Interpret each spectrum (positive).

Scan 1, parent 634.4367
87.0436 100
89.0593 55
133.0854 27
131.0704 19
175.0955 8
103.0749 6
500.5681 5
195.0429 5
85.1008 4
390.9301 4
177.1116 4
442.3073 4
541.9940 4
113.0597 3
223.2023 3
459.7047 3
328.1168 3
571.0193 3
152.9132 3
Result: Best ion formula, uncertain: C29H64NO13+. Class: Organooxygen compounds. (p = 0.66). RT 14.2 min.
Peaks:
195.0429 C13H7O2+
175.0955 C8H15O4+
133.0854 C6H13O3+
131.0704 C6H11O3+
103.0749 C5H11O2+
89.0593 C4H9O2+
87.0436 C4H7O2+
85.1008 C6H13+
Possible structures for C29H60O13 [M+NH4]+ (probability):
CCCCCOCCOCCOCCOCCOCCOCCOCCOCCOCCOCCOCCOCCO (0.45)
CCC(C)COCCOCCOCCOCCOCCOCCOCCOCCOCCOCCOCCOCCO (0.05)
none of these (0.50)

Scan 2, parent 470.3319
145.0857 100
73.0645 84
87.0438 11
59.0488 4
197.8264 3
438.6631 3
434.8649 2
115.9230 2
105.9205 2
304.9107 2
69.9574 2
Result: Ion C22H48NO9+, likely [M+NH4]+ of C22H44O9; structure open. (p = 0.89). RT 14.2 min.
Peaks:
145.0857 C7H13O3+
87.0438 C4H7O2+
73.0645 C4H9O+

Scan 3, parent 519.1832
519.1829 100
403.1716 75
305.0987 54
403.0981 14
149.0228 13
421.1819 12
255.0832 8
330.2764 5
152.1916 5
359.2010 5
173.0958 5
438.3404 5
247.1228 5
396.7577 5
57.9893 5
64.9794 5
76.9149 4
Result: Best ion formula, uncertain: C24H32NaO11+. (p = 0.57). RT 14.3 min.
Peaks:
519.1829 C24H32NaO11+ precursor
421.1819 C20H30NaO8+ (C4H2O3 lost)
403.1716 C20H28NaO7+
403.0981 C18H20NaO9+
305.0987 C14H18NaO6+
255.0832 C10H16NaO6+
173.0958 C12H13O+
149.0228 C8H5O3+

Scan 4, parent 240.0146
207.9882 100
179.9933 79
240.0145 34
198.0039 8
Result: [M+H]+ of C10H9NO2S2, probably methyl 2-(1,3-benzothiazol-2-ylsulfanyl)acetate, COC(=O)CSc1nc2ccccc2s1. Class: Benzothiazoles. (p = 0.80). RT 14.3 min.
Peaks:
240.0145 C10H10NO2S2+ precursor
207.9882 C9H6NOS2+ (CH4O lost)
198.0039 C8H8NOS2+ (C2H2O lost)
179.9933 C8H6NS2+ (piece *CSc1nc2ccccc2s1)
Possible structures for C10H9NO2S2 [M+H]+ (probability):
methyl 2-(1,3-benzothiazol-2-ylsulfanyl)acetate, COC(=O)CSc1nc2ccccc2s1 (0.80)
none of these (0.20)

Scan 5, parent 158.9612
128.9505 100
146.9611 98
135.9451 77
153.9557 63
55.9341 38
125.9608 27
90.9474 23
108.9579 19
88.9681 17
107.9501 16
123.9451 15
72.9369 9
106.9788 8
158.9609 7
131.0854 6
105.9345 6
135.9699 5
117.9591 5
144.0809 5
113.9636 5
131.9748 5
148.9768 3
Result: Reads as inorganic or metal-containing ion. (p = 0.80). RT 14.3 min.

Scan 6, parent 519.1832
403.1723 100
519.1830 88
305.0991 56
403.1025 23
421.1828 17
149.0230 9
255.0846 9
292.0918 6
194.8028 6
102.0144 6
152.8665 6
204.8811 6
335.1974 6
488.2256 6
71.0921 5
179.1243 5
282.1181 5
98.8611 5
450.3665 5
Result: Best ion formula, uncertain: C24H32NaO11+. (p = 0.57). RT 14.4 min.
Peaks:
519.1830 C24H32NaO11+ precursor
421.1828 C20H30NaO8+ (C4H2O3 lost)
403.1723 C20H28NaO7+
335.1974 C21H28NaO2+
305.0991 C14H18NaO6+
149.0230 C8H5O3+

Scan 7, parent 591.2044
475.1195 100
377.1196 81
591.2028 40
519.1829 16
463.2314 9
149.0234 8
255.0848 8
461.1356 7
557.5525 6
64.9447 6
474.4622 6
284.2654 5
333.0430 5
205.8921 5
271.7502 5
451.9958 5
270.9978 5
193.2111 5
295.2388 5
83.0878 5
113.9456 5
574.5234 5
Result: Best ion formula, uncertain: C27H36NaO13+. (p = 0.87). RT 14.4 min.
Peaks:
591.2028 C27H36NaO13+ precursor
519.1829 C24H32NaO11+ (C3H4O2 lost)
475.1195 C21H24NaO11+
463.2314 C25H35O8+
377.1196 C17H22NaO8+
333.0430 C10H14NaO11+
149.0234 C8H5O3+

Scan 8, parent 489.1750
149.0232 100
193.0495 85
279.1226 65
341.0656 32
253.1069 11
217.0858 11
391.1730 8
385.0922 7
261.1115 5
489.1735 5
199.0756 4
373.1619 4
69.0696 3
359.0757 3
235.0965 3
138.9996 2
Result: Ion C25H29O10+, likely [M+H]+ of C25H28O10; structure open. (p = 0.86). RT 14.5 min.
Peaks:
489.1735 C25H29O10+ precursor
385.0922 C20H17O8+
341.0656 C18H13O7+
279.1226 C15H19O5+
261.1115 C15H17O4+
253.1069 C13H17O5+
217.0858 C13H13O3+
199.0756 C13H11O2+
193.0495 C10H9O4+
149.0232 C8H5O3+

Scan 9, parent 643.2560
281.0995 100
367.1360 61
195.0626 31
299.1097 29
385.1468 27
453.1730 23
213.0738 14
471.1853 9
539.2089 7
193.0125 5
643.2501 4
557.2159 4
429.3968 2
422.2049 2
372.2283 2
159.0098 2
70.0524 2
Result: [M+Na]+ of C28H44O15, probably CC(O)CC(=O)OC(C)CC(=O)OC(C)CC(=O)OC(C)CC(=O)OC(C)CC(=O)OC(C)CC(=O)OC(C)CC(=O)O. Class: Carboxylic acids and derivatives. (p = 0.80). RT 14.6 min.
Peaks:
643.2501 C28H44NaO15+ precursor
539.2089 C24H36NaO12+
471.1853 C22H31O11+
453.1730 C20H30NaO10+
385.1468 C16H26NaO9+
367.1360 C16H24NaO8+
299.1097 C12H20NaO7+
281.0995 C12H18NaO6+
213.0738 C8H14NaO5+
195.0626 C8H12NaO4+
193.0125 C9H5O5+
Possible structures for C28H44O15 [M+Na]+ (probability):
CC(O)CC(=O)OC(C)CC(=O)OC(C)CC(=O)OC(C)CC(=O)OC(C)CC(=O)OC(C)CC(=O)OC(C)CC(=O)O (0.80)
none of these (0.20)

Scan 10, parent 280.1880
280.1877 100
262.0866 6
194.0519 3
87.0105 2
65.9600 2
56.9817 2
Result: Composition C14H27NNaO3+; not identified further. This ion alone may not settle the call. RT 14.8 min.

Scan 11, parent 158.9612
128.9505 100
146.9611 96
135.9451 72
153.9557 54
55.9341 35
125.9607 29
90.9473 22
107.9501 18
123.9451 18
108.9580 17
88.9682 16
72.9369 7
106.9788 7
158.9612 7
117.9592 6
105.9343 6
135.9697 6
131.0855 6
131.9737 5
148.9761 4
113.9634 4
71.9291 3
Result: Reads as inorganic or metal-containing ion. (p = 0.80). RT 14.8 min.

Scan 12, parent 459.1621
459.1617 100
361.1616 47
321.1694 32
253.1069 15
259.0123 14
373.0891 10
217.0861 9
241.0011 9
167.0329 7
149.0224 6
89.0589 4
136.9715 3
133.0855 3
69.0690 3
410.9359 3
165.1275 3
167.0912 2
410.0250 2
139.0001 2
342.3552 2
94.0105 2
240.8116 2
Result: Ion C22H28NaO9+, likely [M+Na]+ of C22H28O9; structure open. (p = 0.85). RT 14.9 min.
Peaks:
459.1617 C22H28NaO9+ precursor
373.0891 C17H18NaO8+ (C5H10O lost)
361.1616 C18H26NaO6+ (C4H2O3 lost)
321.1694 C18H25O5+
253.1069 C13H17O5+
217.0861 C13H13O3+
167.0912 C6H15O5+
167.0329 C8H7O4+
165.1275 C11H17O+
149.0224 C8H5O3+
139.0001 C4H4NaO4+
136.9715 C2HO7+
133.0855 C6H13O3+
89.0589 C4H9O2+
69.0690 C5H9+
Possible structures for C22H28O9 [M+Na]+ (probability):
CC(C)(CO)COC(=O)c1ccc(C(=O)OCC(C)(C)COC(=O)C=CC(=O)O)cc1 (in silico) (0.15)
none of these (0.85)

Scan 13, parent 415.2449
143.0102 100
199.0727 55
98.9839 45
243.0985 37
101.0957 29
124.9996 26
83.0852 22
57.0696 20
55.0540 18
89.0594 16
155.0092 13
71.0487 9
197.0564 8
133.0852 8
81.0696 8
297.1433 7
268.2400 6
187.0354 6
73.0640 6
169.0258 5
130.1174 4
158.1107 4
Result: Ion C18H40O8P+, likely [M+H]+ of C18H39O8P; structure open. Class: Organic phosphoric acids and derivatives. (p = 0.98). RT 14.9 min.
Peaks:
243.0985 C8H20O6P+
199.0727 C6H16O5P+
197.0564 C6H14O5P+
187.0354 C4H12O6P+
169.0258 C4H10O5P+
155.0092 C3H8O5P+
143.0102 C2H8O5P+
133.0852 C6H13O3+
124.9996 C2H6O4P+
101.0957 C6H13O+
98.9839 H4O4P+
89.0594 C4H9O2+
83.0852 C6H11+
81.0696 C6H9+
73.0640 C4H9O+
71.0487 C4H7O+
57.0696 C4H9+
55.0540 C4H7+
Possible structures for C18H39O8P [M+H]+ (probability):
bis(2-butoxyethyl) 2-(3-hydroxybutoxy)ethyl phosphate, CCCCOCCOP(=O)(OCCOCCCC)OCCOCCC(C)O (0.30)
bis(2-butoxyethyl) 2-(2-hydroxybutoxy)ethyl phosphate, CCCCOCCOP(=O)(OCCOCCCC)OCCOCC(O)CC (in silico) (0.06)
bis(2-butoxyethyl) 2-(4-hydroxybutoxy)ethyl phosphate, CCCCOCCOP(=O)(OCCOCCCC)OCCOCCCCO (0.05)
bis(2-butoxyethyl) 2-(1-hydroxybutoxy)ethyl phosphate, CCCCOCCOP(=O)(OCCOCCCC)OCCOC(O)CCC (0.05)
none of these (0.54)

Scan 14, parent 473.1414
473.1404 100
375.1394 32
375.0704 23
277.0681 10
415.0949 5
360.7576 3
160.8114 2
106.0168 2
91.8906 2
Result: Ion C22H26NaO10+, likely [M+Na]+ of C22H26O10; structure open. RT 15.0 min.

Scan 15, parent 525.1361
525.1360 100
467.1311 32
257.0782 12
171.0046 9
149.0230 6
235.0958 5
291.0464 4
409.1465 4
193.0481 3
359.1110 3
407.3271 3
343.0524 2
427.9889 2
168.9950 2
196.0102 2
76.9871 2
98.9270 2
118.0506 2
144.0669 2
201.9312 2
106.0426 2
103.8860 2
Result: Ion C25H26NaO11+, likely [M+Na]+ of C25H26O11; structure open. (p = 0.83). RT 15.0 min.
Peaks:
525.1360 C25H26NaO11+ precursor
467.1311 C23H24NaO9+ (C2H2O2 lost)
359.1110 C19H19O7+
291.0464 C12H12NaO7+
257.0782 C13H14NaO4+
235.0958 C13H15O4+
149.0230 C8H5O3+
76.9871 CHO4+

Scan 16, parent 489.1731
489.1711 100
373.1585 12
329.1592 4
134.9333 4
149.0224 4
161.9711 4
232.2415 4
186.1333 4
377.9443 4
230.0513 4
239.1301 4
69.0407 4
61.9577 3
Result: Best ion formula, uncertain: C23H30NaO10+. A better scan would help confirm this. RT 15.1 min.

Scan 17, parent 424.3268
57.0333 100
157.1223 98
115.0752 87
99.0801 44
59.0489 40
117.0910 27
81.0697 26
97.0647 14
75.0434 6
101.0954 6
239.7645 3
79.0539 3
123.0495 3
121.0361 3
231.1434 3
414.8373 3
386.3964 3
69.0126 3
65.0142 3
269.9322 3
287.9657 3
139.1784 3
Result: [M+NH4]+ of C21H42O7; best candidate, uncertain: C=CCOCC(C)OCC(C)OCC(C)OCC(C)OCC(C)OCC(C)O. Class: Organooxygen compounds. (p = 0.62). RT 15.1 min.
Peaks:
157.1223 C9H17O2+
117.0910 C6H13O2+
115.0752 C6H11O2+
101.0954 C6H13O+
99.0801 C6H11O+
97.0647 C6H9O+
81.0697 C6H9+
75.0434 C3H7O2+
59.0489 C3H7O+
57.0333 C3H5O+
Possible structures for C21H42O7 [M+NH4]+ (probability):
C=CCOCC(C)OCC(C)OCC(C)OCC(C)OCC(C)OCC(C)O (0.62)
C=CCOC(C)COC(C)COC(C)COC(C)COC(C)COC(C)CO (in silico) (0.03)
none of these (0.35)

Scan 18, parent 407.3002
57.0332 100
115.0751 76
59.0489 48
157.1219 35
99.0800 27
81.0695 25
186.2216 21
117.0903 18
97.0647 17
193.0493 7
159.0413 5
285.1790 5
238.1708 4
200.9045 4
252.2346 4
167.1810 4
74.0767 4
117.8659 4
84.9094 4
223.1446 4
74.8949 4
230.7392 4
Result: [M+H]+ of C21H42O7; best candidate, uncertain: C=CCOCC(C)OCC(C)OCC(C)OCC(C)OCC(C)OCC(C)O. Class: Organooxygen compounds. (p = 0.53). RT 15.1 min.
Peaks:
157.1219 C9H17O2+
117.0903 C6H13O2+
115.0751 C6H11O2+
99.0800 C6H11O+
97.0647 C6H9O+
81.0695 C6H9+
59.0489 C3H7O+
57.0332 C3H5O+
Possible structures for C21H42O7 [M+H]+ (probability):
C=CCOCC(C)OCC(C)OCC(C)OCC(C)OCC(C)OCC(C)O (0.53)
none of these (0.47)

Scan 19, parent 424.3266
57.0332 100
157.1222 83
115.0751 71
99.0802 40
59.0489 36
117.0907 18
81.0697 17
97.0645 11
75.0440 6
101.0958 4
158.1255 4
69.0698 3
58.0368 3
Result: [M+NH4]+ of C21H42O7; best candidate, uncertain: C=CCOCC(C)OCC(C)OCC(C)OCC(C)OCC(C)OCC(C)O. Class: Organooxygen compounds. (p = 0.62). RT 15.2 min.
Peaks:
157.1222 C9H17O2+
117.0907 C6H13O2+
115.0751 C6H11O2+
101.0958 C6H13O+
99.0802 C6H11O+
97.0645 C6H9O+
81.0697 C6H9+
75.0440 C3H7O2+
59.0489 C3H7O+
57.0332 C3H5O+
Possible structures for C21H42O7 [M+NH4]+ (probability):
C=CCOCC(C)OCC(C)OCC(C)OCC(C)OCC(C)OCC(C)O (0.62)
C=CCOC(C)COC(C)COC(C)COC(C)COC(C)COC(C)CO (in silico) (0.03)
none of these (0.35)

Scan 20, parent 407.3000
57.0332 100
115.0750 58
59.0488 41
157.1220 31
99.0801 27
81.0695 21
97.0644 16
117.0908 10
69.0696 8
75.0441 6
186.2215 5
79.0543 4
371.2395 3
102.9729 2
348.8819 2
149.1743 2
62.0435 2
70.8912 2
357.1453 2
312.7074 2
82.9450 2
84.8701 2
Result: [M+H]+ of C21H42O7; best candidate, uncertain: C=CCOCC(C)OCC(C)OCC(C)OCC(C)OCC(C)OCC(C)O. Class: Organooxygen compounds. (p = 0.55). RT 15.2 min.
Peaks:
157.1220 C9H17O2+
117.0908 C6H13O2+
115.0750 C6H11O2+
99.0801 C6H11O+
97.0644 C6H9O+
81.0695 C6H9+
79.0543 C6H7+
75.0441 C3H7O2+
69.0696 C5H9+
59.0488 C3H7O+
57.0332 C3H5O+
Possible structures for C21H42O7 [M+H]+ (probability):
C=CCOCC(C)OCC(C)OCC(C)OCC(C)OCC(C)OCC(C)O (0.55)
none of these (0.45)

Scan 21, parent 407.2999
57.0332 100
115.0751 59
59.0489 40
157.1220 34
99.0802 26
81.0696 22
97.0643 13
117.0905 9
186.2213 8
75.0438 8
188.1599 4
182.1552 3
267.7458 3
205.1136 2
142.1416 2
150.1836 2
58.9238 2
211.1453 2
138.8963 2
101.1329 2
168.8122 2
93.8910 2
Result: [M+H]+ of C21H42O7; best candidate, uncertain: C=CCOCC(C)OCC(C)OCC(C)OCC(C)OCC(C)OCC(C)O. (p = 0.55). RT 15.2 min.
Peaks:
157.1220 C9H17O2+
117.0905 C6H13O2+
115.0751 C6H11O2+
99.0802 C6H11O+
97.0643 C6H9O+
81.0696 C6H9+
75.0438 C3H7O2+
59.0489 C3H7O+
57.0332 C3H5O+
Possible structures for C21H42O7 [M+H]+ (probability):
C=CCOCC(C)OCC(C)OCC(C)OCC(C)OCC(C)OCC(C)O (0.55)
none of these (0.45)

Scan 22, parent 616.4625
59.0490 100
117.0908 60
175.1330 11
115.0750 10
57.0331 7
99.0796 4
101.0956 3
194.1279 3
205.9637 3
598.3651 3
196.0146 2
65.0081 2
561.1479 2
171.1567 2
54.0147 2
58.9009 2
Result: [M+NH4]+ of C30H62O11, probably PPG (10), CC(O)COC(C)COC(C)COC(C)COC(C)COC(C)COC(C)COC(C)COC(C)COC(C)CO. (p = 0.81). RT 15.3 min.
Peaks:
175.1330 C9H19O3+
117.0908 C6H13O2+
115.0750 C6H11O2+
59.0490 C3H7O+
57.0331 C3H5O+
Possible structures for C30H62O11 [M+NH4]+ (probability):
PPG (10), CC(O)COC(C)COC(C)COC(C)COC(C)COC(C)COC(C)COC(C)COC(C)COC(C)CO (0.81)
CC(O)COC(C)COC(C)COC(C)COC(C)COCC(C)OCC(C)OCC(C)OCC(C)OCC(C)O (0.06)
none of these (0.13)

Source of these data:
Source given for the study: environmental samples
Acquired on: Q Exactive
Study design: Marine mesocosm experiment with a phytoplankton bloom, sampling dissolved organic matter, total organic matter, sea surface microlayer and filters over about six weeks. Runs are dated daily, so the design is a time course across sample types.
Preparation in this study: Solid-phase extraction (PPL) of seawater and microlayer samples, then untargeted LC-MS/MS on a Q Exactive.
Setting: seaspray mesocosm
Extract: solid-phase extraction (PPL)
Material: sea surface microlayer
Data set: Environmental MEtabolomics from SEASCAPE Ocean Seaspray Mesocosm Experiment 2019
